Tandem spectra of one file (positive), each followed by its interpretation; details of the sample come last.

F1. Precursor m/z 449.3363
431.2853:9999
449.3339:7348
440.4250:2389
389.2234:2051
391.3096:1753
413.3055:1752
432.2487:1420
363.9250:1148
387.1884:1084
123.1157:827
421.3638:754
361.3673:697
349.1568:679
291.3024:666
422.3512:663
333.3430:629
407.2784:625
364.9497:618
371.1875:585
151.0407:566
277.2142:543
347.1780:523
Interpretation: Best ion formula, uncertain: C26H45N2O4+. A better scan would help confirm this. Some main peaks are unassigned, so the spectrum may be mixed. Eluted at 16.8 min.

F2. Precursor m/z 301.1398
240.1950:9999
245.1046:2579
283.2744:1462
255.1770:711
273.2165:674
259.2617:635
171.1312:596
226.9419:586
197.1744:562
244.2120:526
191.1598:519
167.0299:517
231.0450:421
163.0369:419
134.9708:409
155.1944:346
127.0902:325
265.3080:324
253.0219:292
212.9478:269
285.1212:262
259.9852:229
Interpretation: The ion is C16H22NaO4+. Another ion of the same compound would help confirm this. Eluted at 16.8 min.

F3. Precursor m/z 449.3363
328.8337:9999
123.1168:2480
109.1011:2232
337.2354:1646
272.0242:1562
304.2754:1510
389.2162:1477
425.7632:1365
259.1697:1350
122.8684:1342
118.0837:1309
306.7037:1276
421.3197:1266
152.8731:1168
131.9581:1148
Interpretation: Best ion formula, uncertain: C26H45N2O4+. A better scan would help confirm this. Eluted at 16.9 min.

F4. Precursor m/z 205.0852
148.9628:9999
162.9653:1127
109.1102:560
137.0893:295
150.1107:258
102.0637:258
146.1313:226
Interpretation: Best ion formula, uncertain: C12H13O3+. A better scan would help confirm this. Some main peaks are unassigned, so the spectrum may be mixed. Eluted at 17.0 min.

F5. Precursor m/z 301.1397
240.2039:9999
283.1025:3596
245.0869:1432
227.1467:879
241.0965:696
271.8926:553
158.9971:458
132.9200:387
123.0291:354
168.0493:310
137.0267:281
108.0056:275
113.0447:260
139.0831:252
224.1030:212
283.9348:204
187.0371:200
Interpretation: Best ion formula, uncertain: C16H22NaO4+. Another ion of the same compound would help confirm this. Eluted at 17.1 min.

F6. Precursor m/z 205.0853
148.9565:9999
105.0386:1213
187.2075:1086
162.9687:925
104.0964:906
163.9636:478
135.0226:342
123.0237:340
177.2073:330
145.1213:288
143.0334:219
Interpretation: Best ion formula, uncertain: C12H13O3+. A better scan would help confirm this. Some main peaks are unassigned, so the spectrum may be mixed. Eluted at 17.3 min.

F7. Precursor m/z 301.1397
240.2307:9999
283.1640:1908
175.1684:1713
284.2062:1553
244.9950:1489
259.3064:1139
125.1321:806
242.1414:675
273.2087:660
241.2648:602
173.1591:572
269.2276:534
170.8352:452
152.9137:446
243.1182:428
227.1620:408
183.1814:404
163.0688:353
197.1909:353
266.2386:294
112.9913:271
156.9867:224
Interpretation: Best ion formula, uncertain: C16H22NaO4+. A better scan would help confirm this. Eluted at 17.4 min.

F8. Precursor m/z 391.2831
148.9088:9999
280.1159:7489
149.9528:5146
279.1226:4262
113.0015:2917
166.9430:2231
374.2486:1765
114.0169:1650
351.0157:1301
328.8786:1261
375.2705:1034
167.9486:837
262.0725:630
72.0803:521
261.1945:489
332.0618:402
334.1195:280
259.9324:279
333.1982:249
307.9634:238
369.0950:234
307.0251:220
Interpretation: Best ion formula, uncertain: C24H39O4+. A better scan would help confirm this. Some main peaks are unassigned, so the spectrum may be mixed. Eluted at 17.7 min.

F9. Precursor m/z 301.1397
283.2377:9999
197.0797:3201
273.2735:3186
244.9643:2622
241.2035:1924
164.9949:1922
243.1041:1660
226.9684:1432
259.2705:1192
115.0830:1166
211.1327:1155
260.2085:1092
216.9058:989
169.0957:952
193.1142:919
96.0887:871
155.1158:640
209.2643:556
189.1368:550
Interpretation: The ion is C16H22NaO4+. Another ion of the same compound would help confirm this. Eluted at 17.8 min.

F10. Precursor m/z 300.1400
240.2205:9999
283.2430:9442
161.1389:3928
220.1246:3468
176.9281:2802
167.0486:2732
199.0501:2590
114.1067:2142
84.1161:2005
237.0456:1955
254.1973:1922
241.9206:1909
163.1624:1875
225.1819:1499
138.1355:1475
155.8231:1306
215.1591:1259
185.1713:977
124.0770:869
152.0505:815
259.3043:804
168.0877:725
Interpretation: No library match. Formula: undetermined. Low-mass fragments fit 161.1389 C6H17N4O+, 124.0770 C7H10NO+. Eluted at 17.8 min.

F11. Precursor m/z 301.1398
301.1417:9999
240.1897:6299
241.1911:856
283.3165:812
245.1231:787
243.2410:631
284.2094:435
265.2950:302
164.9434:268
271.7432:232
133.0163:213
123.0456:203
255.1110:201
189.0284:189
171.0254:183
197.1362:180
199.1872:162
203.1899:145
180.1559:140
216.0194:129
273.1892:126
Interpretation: The ion is C16H22NaO4+. Another ion of the same compound would help confirm this. Eluted at 17.9 min.

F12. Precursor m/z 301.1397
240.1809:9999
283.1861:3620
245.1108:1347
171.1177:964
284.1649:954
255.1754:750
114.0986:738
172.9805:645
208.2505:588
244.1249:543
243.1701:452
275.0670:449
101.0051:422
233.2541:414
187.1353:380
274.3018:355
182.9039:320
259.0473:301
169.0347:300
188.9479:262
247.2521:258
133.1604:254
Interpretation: The ion is C16H22NaO4+. Another ion of the same compound would help confirm this. Eluted at 18.1 min.

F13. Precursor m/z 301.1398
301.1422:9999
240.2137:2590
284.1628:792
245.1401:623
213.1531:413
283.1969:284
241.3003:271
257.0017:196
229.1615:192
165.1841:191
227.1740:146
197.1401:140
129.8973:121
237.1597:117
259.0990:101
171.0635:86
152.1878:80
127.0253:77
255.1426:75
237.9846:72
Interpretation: Best ion formula, uncertain: C16H22NaO4+. Another ion of the same compound would help confirm this. Eluted at 18.5 min.

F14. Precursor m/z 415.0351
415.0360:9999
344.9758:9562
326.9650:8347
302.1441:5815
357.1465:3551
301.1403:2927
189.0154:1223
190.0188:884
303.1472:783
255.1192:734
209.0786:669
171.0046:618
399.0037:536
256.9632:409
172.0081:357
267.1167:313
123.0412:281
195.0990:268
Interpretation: Reads as inorganic or metal-containing ion. A better scan would help confirm this. (p = 0.72). Eluted at 18.5 min.

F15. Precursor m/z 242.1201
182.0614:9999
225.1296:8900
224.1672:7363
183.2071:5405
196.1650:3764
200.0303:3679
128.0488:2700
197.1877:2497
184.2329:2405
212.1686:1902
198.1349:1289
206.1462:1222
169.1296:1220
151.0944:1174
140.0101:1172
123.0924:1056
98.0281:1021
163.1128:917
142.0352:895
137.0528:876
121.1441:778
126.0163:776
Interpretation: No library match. Formula: undetermined. Low-mass fragments fit 163.1128 C11H15O+. Eluted at 18.6 min.

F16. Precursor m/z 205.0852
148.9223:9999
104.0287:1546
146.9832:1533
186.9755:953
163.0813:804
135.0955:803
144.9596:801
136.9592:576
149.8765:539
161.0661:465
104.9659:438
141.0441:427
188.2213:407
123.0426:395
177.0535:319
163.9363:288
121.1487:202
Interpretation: Best ion formula, uncertain: C12H13O3+. A better scan would help confirm this. Some main peaks are unassigned, so the spectrum may be mixed. Eluted at 18.7 min.

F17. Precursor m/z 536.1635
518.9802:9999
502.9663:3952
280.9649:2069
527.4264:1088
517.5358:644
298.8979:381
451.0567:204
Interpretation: Reads as siloxane background ion. A better scan would help confirm this. (p = 0.93). Eluted at 18.7 min.

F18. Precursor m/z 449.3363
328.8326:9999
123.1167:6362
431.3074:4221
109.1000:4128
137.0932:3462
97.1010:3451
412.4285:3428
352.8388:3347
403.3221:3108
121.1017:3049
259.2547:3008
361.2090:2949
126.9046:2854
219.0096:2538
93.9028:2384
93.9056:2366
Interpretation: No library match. Formula: undetermined. Low-mass fragments fit 123.1167 C9H15+, 121.1017 C9H13+, 97.1010 C7H13+. Eluted at 18.8 min.

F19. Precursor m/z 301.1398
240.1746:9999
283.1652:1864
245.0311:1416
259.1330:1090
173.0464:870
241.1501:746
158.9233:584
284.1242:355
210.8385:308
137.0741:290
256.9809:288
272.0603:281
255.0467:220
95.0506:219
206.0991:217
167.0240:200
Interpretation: The ion is C16H22NaO4+. Another ion of the same compound would help confirm this. Eluted at 18.9 min.

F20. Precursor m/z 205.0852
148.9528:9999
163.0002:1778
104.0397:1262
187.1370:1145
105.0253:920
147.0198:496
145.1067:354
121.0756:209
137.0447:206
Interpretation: Best ion formula, uncertain: C12H13O3+. A better scan would help confirm this. Some main peaks are unassigned, so the spectrum may be mixed. Eluted at 19.2 min.

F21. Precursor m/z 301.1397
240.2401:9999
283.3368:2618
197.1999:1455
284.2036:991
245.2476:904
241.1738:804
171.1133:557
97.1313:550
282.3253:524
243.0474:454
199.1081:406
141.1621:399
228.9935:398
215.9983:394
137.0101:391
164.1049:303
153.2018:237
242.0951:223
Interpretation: The ion is C16H22NaO4+. Another ion of the same compound would help confirm this. Eluted at 19.3 min.

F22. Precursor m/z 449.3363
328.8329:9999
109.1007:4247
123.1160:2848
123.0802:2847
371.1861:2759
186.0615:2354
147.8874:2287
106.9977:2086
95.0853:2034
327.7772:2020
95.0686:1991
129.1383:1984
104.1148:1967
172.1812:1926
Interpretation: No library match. Formula: undetermined. Low-mass fragments fit 172.1812 C9H22N3+, 129.1383 C7H17N2+, 95.0853 C7H11+. Eluted at 19.6 min.

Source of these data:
Acquired on: LTQ Velos ETD
Run type: blank
Method: LC-MS/MS lipidomics, positive mode
Title: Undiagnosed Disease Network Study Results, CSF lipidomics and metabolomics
